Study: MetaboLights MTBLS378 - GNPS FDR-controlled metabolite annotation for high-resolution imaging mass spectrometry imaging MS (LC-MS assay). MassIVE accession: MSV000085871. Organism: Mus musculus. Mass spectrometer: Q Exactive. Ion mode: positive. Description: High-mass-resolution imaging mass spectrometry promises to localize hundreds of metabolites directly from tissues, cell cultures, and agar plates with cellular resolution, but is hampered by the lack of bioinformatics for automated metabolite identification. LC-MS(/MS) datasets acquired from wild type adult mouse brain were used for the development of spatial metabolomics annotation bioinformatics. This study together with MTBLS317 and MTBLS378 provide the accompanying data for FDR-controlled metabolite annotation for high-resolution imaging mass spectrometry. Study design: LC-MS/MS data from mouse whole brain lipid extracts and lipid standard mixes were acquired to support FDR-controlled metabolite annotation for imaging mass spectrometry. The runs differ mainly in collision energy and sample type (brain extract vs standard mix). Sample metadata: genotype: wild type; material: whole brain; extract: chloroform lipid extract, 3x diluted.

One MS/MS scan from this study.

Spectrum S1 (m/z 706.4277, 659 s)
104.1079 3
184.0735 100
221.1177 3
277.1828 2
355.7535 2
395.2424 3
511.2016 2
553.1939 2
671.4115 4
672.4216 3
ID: Tentative composition C35H65NO11P+.
